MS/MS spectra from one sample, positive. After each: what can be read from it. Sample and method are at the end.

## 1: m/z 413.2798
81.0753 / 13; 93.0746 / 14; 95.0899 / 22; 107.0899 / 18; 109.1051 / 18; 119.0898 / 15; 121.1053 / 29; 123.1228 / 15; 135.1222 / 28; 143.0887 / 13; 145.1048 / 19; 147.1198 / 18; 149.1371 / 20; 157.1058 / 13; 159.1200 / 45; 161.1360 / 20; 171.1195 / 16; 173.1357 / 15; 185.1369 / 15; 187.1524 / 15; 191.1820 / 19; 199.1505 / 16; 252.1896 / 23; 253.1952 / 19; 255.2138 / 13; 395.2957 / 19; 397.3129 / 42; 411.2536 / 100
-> Not annotated. tR 355 s.

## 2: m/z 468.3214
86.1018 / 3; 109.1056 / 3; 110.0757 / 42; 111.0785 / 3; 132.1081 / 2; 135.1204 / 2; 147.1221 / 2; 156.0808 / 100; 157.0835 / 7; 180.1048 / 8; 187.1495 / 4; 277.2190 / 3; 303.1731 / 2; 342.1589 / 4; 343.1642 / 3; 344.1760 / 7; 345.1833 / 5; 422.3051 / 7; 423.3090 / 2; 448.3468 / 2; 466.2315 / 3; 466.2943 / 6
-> [M+H]+ of C28H41N3O3; a weak lead is CCC=CCC=CCC=CCC=CCC=CCCCCCC(=O)NC(Cc1ncc[nH]1)C(=O)O or something close to it. A better scan would help confirm this. tR 256 s.
Peak assignments: 156.0808 = C11H10N+
Chance of each structure for C28H41N3O3 [M+H]+: 0.18 CCC=CCC=CCC=CCC=CCC=CCCCCCC(=O)NC(Cc1ncc[nH]1)C(=O)O; 0.82 other

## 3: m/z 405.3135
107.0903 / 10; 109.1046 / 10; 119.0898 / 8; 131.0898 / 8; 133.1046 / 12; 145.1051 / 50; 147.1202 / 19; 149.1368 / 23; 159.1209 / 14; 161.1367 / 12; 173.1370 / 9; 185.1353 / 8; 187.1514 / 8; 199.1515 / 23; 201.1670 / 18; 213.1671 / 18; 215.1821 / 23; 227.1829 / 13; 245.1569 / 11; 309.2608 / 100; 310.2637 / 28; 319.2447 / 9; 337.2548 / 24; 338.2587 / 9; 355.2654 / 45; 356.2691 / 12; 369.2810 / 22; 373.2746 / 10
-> Tentative composition C27H42NaO+. Another ion of the same compound would help confirm this. Much of the strong signal is not assigned to this ion. tR 406 s.

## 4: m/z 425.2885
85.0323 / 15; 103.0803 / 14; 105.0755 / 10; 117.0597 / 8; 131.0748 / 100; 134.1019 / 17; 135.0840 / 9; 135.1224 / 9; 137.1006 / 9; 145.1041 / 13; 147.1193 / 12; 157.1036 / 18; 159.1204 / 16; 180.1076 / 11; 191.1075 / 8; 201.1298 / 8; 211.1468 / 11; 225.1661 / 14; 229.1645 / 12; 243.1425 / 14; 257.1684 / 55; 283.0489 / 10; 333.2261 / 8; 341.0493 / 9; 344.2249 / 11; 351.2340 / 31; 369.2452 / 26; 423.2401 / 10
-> Tentative composition C24H41O6+. A better scan would help confirm this. Much of the strong signal is not assigned to this ion. tR 274 s.

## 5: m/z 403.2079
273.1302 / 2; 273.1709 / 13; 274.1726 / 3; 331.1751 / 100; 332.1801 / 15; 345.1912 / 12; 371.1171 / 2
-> Tentative composition C21H32NaO6+. Another ion of the same compound would help confirm this. Much of the strong signal is not assigned to this ion. tR 258 s.

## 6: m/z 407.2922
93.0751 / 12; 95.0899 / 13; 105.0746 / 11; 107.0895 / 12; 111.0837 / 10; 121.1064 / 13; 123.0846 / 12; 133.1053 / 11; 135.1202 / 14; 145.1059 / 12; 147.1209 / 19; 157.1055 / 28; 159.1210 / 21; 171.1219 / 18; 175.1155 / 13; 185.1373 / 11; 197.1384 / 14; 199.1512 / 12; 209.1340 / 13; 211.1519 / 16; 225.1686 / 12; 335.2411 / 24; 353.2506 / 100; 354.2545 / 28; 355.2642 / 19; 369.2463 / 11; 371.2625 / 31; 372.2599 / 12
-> Not annotated. tR 300 s.

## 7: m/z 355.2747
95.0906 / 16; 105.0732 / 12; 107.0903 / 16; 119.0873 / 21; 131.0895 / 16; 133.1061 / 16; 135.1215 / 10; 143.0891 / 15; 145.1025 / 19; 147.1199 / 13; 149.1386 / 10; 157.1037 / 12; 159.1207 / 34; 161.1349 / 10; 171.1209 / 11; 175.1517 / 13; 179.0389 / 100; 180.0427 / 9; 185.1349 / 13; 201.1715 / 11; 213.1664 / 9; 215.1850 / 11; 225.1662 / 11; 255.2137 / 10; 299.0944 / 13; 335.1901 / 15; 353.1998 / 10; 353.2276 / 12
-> Fragments with one fitting formula: 145.1025 C11H13+, 119.0873 C9H11+. tR 316 s.

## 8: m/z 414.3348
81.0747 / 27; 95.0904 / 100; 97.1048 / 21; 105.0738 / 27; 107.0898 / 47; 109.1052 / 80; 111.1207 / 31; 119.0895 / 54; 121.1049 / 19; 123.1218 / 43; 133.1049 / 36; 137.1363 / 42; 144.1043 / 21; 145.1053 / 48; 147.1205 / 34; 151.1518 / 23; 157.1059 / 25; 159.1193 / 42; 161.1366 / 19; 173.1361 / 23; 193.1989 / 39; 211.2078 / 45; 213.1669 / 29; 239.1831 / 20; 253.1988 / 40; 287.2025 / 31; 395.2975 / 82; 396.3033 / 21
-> Fragments with one fitting formula: 144.1043 C7H14NO2+. tR 364 s.

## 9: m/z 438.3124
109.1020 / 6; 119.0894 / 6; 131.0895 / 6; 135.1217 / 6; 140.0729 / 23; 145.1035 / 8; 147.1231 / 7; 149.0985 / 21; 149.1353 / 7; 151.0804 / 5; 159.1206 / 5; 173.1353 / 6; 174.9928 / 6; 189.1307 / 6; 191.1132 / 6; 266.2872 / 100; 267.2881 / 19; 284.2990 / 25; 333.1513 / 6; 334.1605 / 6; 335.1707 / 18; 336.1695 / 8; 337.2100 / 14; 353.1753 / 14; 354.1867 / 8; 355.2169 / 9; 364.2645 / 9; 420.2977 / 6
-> Fragments with one fitting formula: 140.0729 C7H10NO2+, 109.1020 C8H13+. tR 408 s.

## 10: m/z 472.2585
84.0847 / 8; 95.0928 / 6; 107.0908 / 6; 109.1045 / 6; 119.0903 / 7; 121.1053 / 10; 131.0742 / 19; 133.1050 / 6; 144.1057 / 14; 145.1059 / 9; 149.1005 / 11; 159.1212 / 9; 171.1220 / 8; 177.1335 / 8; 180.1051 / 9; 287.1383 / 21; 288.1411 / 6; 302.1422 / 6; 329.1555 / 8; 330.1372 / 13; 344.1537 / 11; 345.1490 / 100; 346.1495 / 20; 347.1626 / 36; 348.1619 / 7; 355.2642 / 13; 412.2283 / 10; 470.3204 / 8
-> No confident match or formula. tR 277 s.

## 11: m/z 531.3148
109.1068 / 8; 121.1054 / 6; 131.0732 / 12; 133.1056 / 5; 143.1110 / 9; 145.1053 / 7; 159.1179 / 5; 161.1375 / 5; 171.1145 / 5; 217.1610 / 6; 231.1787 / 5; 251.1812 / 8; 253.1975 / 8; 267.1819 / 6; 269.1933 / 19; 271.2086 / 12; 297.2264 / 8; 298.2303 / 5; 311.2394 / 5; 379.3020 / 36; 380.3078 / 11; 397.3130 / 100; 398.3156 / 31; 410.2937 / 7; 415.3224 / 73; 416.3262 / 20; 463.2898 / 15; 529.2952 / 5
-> Tentative composition C27H48O8P+. A better scan would help confirm this. tR 285 s.

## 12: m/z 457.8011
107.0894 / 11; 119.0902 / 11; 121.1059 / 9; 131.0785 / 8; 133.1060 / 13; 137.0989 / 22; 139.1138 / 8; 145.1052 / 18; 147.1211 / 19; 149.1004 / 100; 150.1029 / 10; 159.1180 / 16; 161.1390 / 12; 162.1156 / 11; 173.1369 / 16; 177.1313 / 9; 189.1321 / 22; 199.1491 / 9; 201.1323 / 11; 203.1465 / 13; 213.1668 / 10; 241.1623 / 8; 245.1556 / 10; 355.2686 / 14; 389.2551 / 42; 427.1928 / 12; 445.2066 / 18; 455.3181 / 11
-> Fragments with one fitting formula: 159.1180 C12H15+, 139.1138 C9H15O+. tR 304 s.

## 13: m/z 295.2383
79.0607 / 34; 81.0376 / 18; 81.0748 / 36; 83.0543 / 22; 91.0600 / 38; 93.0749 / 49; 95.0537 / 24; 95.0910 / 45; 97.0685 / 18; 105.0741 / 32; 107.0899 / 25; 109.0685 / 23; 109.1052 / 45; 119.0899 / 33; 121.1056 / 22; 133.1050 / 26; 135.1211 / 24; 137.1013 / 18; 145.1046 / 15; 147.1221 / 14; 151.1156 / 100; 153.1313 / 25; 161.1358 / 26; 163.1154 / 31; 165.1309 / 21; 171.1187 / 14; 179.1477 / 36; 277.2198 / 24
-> Unknown. tR 414 s.

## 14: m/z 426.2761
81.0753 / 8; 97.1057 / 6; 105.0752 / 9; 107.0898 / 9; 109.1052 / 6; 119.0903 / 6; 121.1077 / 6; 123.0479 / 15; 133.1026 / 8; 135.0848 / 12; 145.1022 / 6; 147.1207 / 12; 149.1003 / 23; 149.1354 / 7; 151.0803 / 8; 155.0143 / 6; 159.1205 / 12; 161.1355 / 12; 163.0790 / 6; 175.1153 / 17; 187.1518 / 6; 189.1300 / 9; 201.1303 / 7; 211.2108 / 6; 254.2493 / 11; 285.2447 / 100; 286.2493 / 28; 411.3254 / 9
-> Fragments with one fitting formula: 145.1022 C11H13+, 133.1026 C10H13+. tR 363 s.

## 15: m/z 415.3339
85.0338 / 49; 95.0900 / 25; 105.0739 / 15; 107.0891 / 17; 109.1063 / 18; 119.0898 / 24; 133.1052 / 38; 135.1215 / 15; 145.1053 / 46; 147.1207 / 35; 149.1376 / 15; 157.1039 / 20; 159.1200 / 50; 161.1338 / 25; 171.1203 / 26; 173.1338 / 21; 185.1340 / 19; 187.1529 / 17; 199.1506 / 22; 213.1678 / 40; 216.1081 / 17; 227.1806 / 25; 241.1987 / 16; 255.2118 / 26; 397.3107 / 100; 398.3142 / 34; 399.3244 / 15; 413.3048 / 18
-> Fragments with one fitting formula: 173.1338 C13H17+, 161.1338 C12H17+. tR 331 s.

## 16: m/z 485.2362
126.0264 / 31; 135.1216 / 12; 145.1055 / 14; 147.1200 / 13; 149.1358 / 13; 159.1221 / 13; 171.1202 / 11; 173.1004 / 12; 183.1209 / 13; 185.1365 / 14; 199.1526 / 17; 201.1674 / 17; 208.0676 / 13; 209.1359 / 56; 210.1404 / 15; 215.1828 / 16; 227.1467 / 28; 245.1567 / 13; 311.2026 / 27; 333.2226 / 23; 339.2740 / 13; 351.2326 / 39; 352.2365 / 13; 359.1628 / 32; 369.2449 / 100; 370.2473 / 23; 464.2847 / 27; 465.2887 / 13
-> Tentative composition C24H38O8P+. A better scan would help confirm this. Much of the strong signal is not assigned to this ion. tR 272 s.

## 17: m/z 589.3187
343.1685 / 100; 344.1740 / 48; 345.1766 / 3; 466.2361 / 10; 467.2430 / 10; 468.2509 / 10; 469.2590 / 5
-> Ranked ion formulas (unconfirmed): C29H50O10P+ 0.18. tR 262 s.

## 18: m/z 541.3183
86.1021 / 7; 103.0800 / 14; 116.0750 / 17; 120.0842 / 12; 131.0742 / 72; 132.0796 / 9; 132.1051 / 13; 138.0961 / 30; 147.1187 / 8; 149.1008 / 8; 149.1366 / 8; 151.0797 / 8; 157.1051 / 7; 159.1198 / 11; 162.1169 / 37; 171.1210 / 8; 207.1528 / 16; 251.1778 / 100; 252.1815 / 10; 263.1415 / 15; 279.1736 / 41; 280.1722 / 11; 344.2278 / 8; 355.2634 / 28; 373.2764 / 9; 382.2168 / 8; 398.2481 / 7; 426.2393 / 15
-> Fragments with one fitting formula: 147.1187 C11H15+. tR 315 s.

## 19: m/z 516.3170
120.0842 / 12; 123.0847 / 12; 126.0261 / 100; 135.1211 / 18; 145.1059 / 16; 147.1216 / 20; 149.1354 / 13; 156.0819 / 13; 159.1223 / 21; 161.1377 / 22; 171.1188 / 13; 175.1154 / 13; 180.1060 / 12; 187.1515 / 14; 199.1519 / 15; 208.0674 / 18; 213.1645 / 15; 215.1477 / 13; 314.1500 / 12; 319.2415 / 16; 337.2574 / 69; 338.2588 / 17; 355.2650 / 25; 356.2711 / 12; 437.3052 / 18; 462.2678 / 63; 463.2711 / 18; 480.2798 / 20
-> Fragments with one fitting formula: 171.1188 C13H15+, 156.0819 C11H10N+. tR 255 s.

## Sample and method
Sample origin: Mus musculus
Mass spectrometer: impact
Preparation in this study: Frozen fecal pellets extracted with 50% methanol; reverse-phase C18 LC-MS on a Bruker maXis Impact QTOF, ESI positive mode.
Extract: 50% methanol
Time: day 21 post-infection
Method: LC-MS C18 positive ESI, maXis Impact
Infection phase: post
Latitude and longitude as deposited: 32.84 N, 117.26 W
Health: Chagas disease (infected)
Material: feces
Treatment: Trypanosoma cruzi infection (CL+Luc)
Accession: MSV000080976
